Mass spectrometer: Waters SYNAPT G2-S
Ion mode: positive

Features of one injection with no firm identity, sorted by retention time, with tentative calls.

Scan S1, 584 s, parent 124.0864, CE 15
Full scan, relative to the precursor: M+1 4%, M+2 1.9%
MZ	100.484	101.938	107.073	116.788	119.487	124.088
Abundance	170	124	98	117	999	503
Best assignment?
Ion formula C6H10N3+; adduct and structure open. This scan alone may not settle the call. Some main peaks are unassigned, so the spectrum may be mixed.

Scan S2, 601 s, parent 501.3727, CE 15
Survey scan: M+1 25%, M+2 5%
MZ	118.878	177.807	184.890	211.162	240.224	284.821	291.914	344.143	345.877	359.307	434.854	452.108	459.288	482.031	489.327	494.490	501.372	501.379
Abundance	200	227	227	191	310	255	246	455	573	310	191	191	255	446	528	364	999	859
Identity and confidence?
Ion formula probably C26H54NaO7+. This ion alone may not settle the call. Some main peaks are unassigned, so the spectrum may be mixed.

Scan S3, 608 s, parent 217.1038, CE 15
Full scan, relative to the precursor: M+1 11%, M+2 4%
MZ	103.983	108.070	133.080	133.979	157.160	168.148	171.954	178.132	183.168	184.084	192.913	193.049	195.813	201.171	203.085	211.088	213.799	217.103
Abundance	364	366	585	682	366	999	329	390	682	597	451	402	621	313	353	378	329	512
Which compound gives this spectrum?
Unknown.

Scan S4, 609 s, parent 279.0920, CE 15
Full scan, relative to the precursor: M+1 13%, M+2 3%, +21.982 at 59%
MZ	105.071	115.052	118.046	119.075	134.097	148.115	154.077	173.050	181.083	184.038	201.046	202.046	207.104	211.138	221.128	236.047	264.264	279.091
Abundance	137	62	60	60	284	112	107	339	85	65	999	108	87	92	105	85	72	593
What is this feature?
Tentatively Triphenylphosphine oxide, O=P(c1ccccc1)(c1ccccc1)c1ccccc1 (C18H15OP, [M+H]+).

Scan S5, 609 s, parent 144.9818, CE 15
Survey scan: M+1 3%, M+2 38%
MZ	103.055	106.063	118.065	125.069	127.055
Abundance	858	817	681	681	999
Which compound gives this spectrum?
Ion formula probably C2H7ClO3P+. Some main peaks are unassigned, so the spectrum may be mixed.

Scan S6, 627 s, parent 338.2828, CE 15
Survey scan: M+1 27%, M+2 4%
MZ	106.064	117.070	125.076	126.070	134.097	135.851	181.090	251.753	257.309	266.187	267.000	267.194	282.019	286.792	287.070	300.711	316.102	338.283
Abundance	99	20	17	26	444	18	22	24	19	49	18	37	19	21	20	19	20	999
annotation	C7H8N+	C9H9+	-	-	C9H12N+	-	-	-	-	-	-	-	-	-	-	-	-	C24H36N+ (precursor)
Best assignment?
Ion formula probably C24H36N+. This scan alone may not settle the call.
Ranked candidates for C24H35N [M+H]+: 4-butyl-N-[4-(2,4,4-trimethylpentan-2-yl)phenyl]aniline, CCCCc1ccc(Nc2ccc(C(C)(C)CC(C)(C)C)cc2)cc1 (23%); not listed (77%)

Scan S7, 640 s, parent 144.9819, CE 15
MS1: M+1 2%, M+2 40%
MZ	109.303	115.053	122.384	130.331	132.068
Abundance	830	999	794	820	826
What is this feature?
Ion formula probably C5H2N2NaS+. This scan alone may not settle the call. Some main peaks are unassigned, so the spectrum may be mixed.

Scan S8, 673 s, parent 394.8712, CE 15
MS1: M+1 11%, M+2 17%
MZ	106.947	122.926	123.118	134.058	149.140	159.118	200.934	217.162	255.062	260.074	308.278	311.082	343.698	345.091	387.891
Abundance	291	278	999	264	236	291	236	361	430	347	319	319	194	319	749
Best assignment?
By mass alone: 149.140 C5H17N4O+, 123.118 C9H15+.

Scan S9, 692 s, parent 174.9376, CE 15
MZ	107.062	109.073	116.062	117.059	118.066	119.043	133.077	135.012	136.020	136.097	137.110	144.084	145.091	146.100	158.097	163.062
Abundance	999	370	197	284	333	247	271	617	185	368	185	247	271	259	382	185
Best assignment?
Not annotated. The spectrum may be mixed.

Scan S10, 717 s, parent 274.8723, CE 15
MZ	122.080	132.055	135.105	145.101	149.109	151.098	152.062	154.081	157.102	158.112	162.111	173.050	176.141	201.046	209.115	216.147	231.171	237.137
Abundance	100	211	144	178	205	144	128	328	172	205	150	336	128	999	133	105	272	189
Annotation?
Unknown. The spectrum may be mixed.

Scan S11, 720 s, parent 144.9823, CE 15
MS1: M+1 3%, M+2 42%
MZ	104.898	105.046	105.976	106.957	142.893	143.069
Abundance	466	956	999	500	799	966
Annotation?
Ion formula probably C5H2N2NaS+. This scan alone may not settle the call. Some main peaks are unassigned, so the spectrum may be mixed.

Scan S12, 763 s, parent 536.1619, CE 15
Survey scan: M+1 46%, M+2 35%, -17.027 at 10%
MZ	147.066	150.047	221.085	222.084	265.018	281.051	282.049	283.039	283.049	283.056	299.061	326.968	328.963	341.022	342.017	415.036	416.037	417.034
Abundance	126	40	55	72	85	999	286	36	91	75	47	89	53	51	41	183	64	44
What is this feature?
Likely siloxane background ion.

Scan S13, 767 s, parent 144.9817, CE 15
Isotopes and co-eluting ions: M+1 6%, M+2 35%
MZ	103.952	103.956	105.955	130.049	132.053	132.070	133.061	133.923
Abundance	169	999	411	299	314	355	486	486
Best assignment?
Ion formula probably C5H2N2NaS+. This scan alone may not settle the call. Some main peaks are unassigned, so the spectrum may be mixed.

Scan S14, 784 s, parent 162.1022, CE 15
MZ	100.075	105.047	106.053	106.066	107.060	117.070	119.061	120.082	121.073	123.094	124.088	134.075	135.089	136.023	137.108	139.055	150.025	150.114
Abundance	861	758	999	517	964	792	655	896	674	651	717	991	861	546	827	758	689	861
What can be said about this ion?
Ion formula probably C9H12N3+. This scan alone may not settle the call. Some main peaks are unassigned, so the spectrum may be mixed. The spectrum may be mixed.

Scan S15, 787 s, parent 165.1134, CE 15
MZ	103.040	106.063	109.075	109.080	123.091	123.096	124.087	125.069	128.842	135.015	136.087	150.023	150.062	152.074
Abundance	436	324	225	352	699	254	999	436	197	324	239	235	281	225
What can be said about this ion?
Ion formula probably C8H13N4+. This scan alone may not settle the call. The spectrum may be mixed.

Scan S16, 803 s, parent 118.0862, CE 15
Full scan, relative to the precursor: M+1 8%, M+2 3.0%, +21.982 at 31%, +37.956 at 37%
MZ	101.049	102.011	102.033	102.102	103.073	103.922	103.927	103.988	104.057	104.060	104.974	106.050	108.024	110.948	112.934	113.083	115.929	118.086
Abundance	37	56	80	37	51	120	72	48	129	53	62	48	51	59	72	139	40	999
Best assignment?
Ion formula probably C5H12NO2+. This scan alone may not settle the call.

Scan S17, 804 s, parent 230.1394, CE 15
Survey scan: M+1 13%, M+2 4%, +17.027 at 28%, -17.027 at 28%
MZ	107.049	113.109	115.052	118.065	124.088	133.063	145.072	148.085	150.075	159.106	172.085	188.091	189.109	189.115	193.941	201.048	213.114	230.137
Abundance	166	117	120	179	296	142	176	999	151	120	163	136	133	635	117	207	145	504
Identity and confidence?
Losses from the precursor: NH3 to 213.114.

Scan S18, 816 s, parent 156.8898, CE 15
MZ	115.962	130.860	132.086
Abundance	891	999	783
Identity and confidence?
Likely inorganic or metal-containing ion. This scan alone may not settle the call. The spectrum may be mixed.

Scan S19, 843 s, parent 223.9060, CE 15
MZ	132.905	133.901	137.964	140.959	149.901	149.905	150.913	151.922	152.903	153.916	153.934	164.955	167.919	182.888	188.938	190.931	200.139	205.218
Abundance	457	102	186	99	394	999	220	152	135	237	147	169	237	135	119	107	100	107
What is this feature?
Likely inorganic or metal-containing ion. This scan alone may not settle the call.

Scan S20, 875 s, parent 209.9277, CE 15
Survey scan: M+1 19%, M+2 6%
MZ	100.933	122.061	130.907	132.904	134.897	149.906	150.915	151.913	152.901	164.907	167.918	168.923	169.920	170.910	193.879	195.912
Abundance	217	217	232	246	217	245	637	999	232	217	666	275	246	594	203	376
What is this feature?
Likely inorganic or metal-containing ion. This scan alone may not settle the call.

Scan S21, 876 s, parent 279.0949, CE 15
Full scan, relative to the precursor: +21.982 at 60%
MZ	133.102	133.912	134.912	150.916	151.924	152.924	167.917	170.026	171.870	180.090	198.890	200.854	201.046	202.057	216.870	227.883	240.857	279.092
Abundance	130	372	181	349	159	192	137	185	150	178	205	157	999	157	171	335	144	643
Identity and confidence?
Tentatively Triphenylphosphine oxide, O=P(c1ccccc1)(c1ccccc1)c1ccccc1 (C18H15OP, [M+H]+). Some main peaks are unassigned, so the spectrum may be mixed.
